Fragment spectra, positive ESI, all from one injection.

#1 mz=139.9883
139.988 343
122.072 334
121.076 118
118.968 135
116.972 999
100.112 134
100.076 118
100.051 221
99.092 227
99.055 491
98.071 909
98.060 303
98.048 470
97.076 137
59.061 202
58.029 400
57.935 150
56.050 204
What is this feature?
Likely inorganic or metal-containing ion. A better scan would help confirm this. Confidence 0.77. tR 443 s.

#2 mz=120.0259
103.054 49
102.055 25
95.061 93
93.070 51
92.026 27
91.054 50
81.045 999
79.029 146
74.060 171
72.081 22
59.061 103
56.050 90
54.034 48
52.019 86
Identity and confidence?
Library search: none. No formula scored well. tR 439 s.

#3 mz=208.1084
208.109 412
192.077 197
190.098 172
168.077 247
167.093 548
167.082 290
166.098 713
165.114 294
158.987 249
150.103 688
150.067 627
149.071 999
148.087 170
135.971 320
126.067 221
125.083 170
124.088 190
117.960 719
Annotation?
Ion formula probably C10H14N3O2+. The call may need more than this one scan. Confidence 0.75. tR 436 s.

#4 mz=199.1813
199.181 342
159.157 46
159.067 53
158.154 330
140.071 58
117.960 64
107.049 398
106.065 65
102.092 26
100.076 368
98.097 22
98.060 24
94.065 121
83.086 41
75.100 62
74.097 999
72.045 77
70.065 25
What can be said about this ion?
Peaks explained: 107.049 C7H7O+, 100.076 C5H10NO+, 74.097 C4H12N+. Ion formula probably C11H23N2O+. Confidence 0.87. tR 442 s.

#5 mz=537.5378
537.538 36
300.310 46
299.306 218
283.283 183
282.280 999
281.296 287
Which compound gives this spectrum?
Fragments: 299.306 C18H39N2O+, 282.280 C18H36NO+, 281.296 C18H37N2+. [M+H]+ of C34H68N2O2; a weak lead is N-[2-(hexadecanoylamino)ethyl]hexadecanamide, CCCCCCCCCCCCCCCC(=O)NCCNC(=O)CCCCCCCCCCCCCCC or something close to it. Confidence 0.68. tR 439 s.
Ranked candidates for C34H68N2O2 [M+H]+: N-[2-(hexadecanoylamino)ethyl]hexadecanamide, CCCCCCCCCCCCCCCC(=O)NCCNC(=O)CCCCCCCCCCCCCCC: 0.68 | not listed: 0.32

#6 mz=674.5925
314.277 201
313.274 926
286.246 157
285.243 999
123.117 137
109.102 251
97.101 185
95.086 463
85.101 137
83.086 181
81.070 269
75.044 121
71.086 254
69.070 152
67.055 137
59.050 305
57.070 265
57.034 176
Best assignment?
Fragment formulas: 313.274 C19H37O3+, 285.243 C17H33O3+, 95.086 C7H11+, 81.070 C6H9+, 59.050 C3H7O+, 57.070 C4H9+. Likely formula C39H76O7 ([M+NH4]+, ion C39H80NO7+). Confidence 0.71. tR 435 s.

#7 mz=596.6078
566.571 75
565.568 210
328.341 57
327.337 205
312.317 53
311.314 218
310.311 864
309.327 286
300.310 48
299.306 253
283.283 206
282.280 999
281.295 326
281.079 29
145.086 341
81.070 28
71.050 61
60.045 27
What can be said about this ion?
Ion formula probably C37H78N3O2+. Confidence 0.53. tR 436 s.
Ranked candidates for C37H74N2O2 [M+NH4]+: N-[2-(heptadecanoylamino)ethyl]octadecanamide, CCCCCCCCCCCCCCCCCC(=O)NCCNC(=O)CCCCCCCCCCCCCCCC: 0.50 | not listed: 0.50

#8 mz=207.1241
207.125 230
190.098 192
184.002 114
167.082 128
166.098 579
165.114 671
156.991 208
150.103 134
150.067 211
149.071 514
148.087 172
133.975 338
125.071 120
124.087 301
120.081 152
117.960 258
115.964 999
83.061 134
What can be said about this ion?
Composition C10H15N4O+; not identified further. A better scan would help confirm this. Confidence 0.97. tR 443 s.

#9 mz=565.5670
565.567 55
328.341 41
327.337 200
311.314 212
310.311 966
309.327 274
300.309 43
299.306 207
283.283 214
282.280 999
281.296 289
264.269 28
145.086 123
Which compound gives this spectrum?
Fragments: 310.311 C20H40NO+, 282.280 C18H36NO+. [M+H]+ of C36H72N2O2; probably N-[2-(hexadecanoylamino)ethyl]octadecanamide, CCCCCCCCCCCCCCCCCC(=O)NCCNC(=O)CCCCCCCCCCCCCCC or a near isomer. Confidence 0.73. tR 439 s.
Ranked candidates for C36H72N2O2 [M+H]+: N-[2-(hexadecanoylamino)ethyl]octadecanamide, CCCCCCCCCCCCCCCCCC(=O)NCCNC(=O)CCCCCCCCCCCCCCC: 0.73 | not listed: 0.27

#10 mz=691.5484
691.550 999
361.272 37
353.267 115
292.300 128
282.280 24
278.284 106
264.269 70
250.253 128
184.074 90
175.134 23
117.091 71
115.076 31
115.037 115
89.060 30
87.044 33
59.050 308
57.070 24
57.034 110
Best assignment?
Ion formula probably C40H76NaO7+. A better scan would help confirm this. Confidence 0.81. tR 439 s.

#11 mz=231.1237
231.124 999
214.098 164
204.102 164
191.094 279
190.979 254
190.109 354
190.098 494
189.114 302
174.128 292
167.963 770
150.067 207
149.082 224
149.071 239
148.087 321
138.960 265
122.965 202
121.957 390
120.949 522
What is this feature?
Ion formula probably C12H15N4O+. The call may need more than this one scan. tR 443 s.

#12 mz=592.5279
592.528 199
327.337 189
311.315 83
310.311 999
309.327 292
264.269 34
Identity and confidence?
Probably Cer 35:0;O3, C35H71NO4, as [M+Na]+. Another ion of the same compound would help confirm this. Confidence 0.89. tR 445 s.

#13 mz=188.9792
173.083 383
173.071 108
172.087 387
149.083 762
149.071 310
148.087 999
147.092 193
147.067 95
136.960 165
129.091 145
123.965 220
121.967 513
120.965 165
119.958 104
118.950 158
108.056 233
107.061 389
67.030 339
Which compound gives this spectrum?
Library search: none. No formula scored well. tR 445 s.

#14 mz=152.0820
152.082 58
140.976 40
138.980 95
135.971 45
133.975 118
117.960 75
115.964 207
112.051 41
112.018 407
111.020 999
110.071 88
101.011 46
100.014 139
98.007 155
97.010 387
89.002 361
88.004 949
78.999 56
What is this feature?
Ion formula probably C7H10N3O+. The call may need more than this one scan. Some main peaks are unassigned, so the spectrum may be mixed. tR 443 s.

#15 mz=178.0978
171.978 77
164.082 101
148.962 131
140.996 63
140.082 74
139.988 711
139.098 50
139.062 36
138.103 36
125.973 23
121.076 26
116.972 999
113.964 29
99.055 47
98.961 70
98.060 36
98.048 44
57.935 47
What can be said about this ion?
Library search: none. No formula scored well. tR 435 s.

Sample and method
Sample origin: Mus musculus
Acquired on: Q-Exactive
Study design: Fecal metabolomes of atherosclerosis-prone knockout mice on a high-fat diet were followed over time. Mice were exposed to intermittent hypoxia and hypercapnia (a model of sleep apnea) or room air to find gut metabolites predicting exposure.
Material: feces
Study: assorted dataset
Keywords: hypoxia atherosclerosis sleep apnea
Accession: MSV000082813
